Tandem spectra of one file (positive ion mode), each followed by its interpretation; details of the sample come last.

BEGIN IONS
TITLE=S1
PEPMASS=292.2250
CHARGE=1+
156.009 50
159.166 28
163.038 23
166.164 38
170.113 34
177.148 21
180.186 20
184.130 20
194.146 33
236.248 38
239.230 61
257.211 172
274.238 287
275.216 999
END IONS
Best ion formula, uncertain: C16H31NNaO2+. This ion alone may not settle the call. It comes off at 9.0 min.

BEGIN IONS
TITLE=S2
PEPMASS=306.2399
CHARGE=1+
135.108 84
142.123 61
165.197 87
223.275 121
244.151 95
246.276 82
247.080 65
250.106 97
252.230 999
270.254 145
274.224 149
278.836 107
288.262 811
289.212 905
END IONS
Best ion formula, uncertain: C17H33NNaO2+. It comes off at 10.9 min.

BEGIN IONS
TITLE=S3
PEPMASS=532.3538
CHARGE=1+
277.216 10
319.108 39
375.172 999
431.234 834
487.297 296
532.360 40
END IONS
Candidate ion formulas, none certain: C31H51NO4P+ 0.26. Precursor loses C2H7N to 487.297. It comes off at 13.7 min.

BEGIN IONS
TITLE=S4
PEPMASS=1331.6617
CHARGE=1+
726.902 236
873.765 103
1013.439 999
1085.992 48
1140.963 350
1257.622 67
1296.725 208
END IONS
Best ion formula, uncertain: C65H103O28+. It comes off at 23.2 min.

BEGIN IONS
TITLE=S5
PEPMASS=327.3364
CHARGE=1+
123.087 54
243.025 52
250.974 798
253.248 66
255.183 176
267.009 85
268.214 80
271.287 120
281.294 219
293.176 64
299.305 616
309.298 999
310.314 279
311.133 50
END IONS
Best ion formula, uncertain: C20H43N2O+. Much of the strong signal is not assigned to this ion. It comes off at 27.6 min.

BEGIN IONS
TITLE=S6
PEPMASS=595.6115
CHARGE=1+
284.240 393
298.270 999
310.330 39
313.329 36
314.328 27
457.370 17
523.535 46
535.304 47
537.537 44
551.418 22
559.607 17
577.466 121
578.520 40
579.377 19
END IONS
Best ion formula, uncertain: C38H79N2O2+. This scan alone may not settle the call. Much of the strong signal is not assigned to this ion. It comes off at 30.9 min.

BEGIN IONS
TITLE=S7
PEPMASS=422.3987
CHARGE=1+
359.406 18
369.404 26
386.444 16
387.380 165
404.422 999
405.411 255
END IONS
Best ion formula, uncertain: C27H52NO2+. This scan alone may not settle the call. Much of the strong signal is not assigned to this ion. It comes off at 37.4 min.

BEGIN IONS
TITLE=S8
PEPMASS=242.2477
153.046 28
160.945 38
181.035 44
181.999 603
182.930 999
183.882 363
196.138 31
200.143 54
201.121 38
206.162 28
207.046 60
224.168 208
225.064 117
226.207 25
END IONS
Best ion formula, uncertain: C15H32NO+. Much of the strong signal is not assigned to this ion. It comes off at 85.8 min.

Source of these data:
Organism or sample type: Homo sapiens
Acquired on: LTQ Orbitrap Velos
Study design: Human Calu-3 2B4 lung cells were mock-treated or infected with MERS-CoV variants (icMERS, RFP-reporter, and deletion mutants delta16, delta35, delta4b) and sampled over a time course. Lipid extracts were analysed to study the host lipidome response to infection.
Sample metadata: treatment: MERS-CoV delta35 mutant infection; time: 7 hours; material: Calu-3 2B4 cells; method: lipidomics, positive mode
Title: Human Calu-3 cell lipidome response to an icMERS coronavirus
